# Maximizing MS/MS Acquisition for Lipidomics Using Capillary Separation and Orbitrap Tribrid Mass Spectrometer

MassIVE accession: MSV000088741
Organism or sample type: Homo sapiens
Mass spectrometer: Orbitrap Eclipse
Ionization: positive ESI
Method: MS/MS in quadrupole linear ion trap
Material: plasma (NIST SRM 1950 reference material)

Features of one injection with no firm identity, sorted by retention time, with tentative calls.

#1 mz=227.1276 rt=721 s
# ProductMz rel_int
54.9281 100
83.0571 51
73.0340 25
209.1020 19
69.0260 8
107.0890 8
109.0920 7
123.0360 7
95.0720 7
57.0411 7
Ion formula probably C12H19O4+. This scan alone may not settle the call. Some main peaks are unassigned, so the spectrum may be mixed.

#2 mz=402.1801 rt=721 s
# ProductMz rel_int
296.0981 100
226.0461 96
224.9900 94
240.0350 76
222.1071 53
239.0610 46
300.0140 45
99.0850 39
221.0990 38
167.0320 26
Unknown.

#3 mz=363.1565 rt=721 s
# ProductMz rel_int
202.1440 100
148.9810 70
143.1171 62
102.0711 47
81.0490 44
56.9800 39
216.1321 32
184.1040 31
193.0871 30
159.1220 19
Ion formula probably C21H24NaO4+. This ion alone may not settle the call. Some main peaks are unassigned, so the spectrum may be mixed.

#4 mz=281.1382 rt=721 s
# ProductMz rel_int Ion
142.0780 100 C11H10+•
88.0820 39
54.9650 11
119.1040 3
Ion formula probably C15H21O5+. (p = 0.61)

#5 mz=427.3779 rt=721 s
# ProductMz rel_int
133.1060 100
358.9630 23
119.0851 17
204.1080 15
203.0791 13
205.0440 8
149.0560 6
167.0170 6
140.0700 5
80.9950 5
The ion is C26H51O4+. This scan alone may not settle the call. Some main peaks are unassigned, so the spectrum may be mixed.

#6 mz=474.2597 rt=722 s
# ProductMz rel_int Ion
119.0851 100 C9H11+
59.9080 38
120.1240 21
135.0560 9
123.1301 9
133.0590 8
282.1481 6 C18H20NO2+
60.9600 6
128.9220 5
457.1400 4
Ion formula probably C25H36N3O6+. (p = 0.56)

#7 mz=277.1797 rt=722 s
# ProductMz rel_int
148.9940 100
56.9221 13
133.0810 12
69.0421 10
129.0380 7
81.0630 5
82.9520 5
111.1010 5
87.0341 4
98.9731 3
Ion formula probably C17H25O3+. This ion alone may not settle the call. Some main peaks are unassigned, so the spectrum may be mixed.

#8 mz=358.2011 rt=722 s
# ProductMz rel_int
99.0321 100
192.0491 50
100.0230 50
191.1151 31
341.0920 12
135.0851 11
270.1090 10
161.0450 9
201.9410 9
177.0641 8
Ion formula probably C21H28NO4+. Some main peaks are unassigned, so the spectrum may be mixed.

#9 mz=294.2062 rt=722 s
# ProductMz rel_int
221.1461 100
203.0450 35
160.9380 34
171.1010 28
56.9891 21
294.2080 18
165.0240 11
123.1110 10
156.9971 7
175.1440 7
Ion formula probably C17H28NO3+. Some main peaks are unassigned, so the spectrum may be mixed.

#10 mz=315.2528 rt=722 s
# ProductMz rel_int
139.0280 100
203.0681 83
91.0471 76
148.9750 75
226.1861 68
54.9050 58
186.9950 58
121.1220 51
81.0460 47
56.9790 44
Ion formula probably C18H35O4+. This scan alone may not settle the call. Some main peaks are unassigned, so the spectrum may be mixed.

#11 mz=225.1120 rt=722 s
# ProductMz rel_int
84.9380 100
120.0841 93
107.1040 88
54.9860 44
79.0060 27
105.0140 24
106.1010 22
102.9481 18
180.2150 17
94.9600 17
The ion is C12H17O4+. This scan alone may not settle the call. Some main peaks are unassigned, so the spectrum may be mixed.

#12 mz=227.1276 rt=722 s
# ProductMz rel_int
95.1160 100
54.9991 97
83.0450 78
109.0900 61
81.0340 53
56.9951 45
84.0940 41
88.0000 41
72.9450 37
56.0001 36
Ion formula probably C12H19O4+. This scan alone may not settle the call. Some main peaks are unassigned, so the spectrum may be mixed.

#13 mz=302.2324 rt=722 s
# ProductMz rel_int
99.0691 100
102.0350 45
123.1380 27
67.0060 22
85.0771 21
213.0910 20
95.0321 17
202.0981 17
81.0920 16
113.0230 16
The ion is C16H32NO4+. This scan alone may not settle the call.

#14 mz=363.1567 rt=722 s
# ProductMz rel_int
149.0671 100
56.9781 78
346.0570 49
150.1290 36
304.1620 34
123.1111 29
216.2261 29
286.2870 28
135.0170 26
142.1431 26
Ion formula probably C21H24NaO4+. This ion alone may not settle the call. Some main peaks are unassigned, so the spectrum may be mixed.

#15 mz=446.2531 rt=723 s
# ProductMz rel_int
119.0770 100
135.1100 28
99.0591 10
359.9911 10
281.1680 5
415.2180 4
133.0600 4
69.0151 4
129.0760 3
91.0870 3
Ion formula probably C25H36NO6+. This scan alone may not settle the call. Some main peaks are unassigned, so the spectrum may be mixed.

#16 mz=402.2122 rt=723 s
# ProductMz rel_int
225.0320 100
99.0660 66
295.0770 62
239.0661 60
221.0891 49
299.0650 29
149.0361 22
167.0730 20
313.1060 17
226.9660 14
Likely siloxane background ion. This scan alone may not settle the call. (p = 0.93)

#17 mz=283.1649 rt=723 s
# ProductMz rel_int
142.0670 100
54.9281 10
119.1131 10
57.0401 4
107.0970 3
Ion formula probably C14H23N2O4+. This scan alone may not settle the call. Some main peaks are unassigned, so the spectrum may be mixed.

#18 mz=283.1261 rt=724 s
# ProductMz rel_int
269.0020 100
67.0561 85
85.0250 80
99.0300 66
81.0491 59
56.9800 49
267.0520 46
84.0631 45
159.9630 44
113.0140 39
Unassigned.

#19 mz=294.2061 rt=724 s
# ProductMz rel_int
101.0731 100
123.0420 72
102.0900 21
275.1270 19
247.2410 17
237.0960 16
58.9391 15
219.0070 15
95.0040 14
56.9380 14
Ion formula probably C17H28NO3+. Some main peaks are unassigned, so the spectrum may be mixed.

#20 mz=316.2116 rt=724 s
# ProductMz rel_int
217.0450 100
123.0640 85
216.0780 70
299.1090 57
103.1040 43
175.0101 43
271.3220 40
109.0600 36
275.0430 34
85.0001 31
The ion is C16H30NO5+. This scan alone may not settle the call. Some main peaks are unassigned, so the spectrum may be mixed.

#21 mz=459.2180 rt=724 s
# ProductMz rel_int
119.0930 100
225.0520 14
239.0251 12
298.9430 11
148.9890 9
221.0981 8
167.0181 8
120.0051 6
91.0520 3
Likely siloxane background ion. This scan alone may not settle the call. (p = 0.93)

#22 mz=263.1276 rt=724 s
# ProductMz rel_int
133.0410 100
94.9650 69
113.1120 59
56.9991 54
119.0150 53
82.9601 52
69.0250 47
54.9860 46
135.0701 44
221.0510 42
Ion formula probably C15H19O4+. This scan alone may not settle the call. Some main peaks are unassigned, so the spectrum may be mixed.

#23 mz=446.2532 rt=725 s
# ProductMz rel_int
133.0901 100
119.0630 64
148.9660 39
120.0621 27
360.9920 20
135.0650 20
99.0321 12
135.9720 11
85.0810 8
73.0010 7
Ion formula probably C25H36NO6+. This scan alone may not settle the call.

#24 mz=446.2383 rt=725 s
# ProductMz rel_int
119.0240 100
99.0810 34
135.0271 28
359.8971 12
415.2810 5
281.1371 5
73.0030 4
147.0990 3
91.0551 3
Ion formula probably C21H36NO9+. This scan alone may not settle the call. Some main peaks are unassigned, so the spectrum may be mixed.

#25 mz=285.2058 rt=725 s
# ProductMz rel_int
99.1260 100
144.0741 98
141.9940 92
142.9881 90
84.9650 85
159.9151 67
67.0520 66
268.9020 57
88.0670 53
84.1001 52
Unassigned.

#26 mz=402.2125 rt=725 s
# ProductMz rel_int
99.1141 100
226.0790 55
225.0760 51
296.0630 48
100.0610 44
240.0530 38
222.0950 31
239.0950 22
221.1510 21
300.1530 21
Likely siloxane background ion. This scan alone may not settle the call. (p = 0.93)

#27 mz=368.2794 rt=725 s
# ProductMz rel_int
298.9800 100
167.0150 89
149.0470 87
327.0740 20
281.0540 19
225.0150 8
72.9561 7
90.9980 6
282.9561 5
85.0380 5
Ion formula probably C21H38NO4+. Some main peaks are unassigned, so the spectrum may be mixed.

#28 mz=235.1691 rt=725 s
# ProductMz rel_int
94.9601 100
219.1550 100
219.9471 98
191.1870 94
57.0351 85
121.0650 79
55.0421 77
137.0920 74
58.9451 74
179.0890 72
Ion formula probably C15H23O2+. Some main peaks are unassigned, so the spectrum may be mixed.

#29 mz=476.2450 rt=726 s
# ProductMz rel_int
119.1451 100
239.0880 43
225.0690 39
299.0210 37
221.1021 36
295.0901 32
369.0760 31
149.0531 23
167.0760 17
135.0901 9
Likely siloxane background ion. This scan alone may not settle the call. (p = 0.93)

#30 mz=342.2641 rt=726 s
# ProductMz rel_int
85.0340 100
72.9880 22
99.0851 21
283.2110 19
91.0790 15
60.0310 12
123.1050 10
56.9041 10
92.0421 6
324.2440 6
The ion is C19H36NO4+. This scan alone may not settle the call. Some main peaks are unassigned, so the spectrum may be mixed.
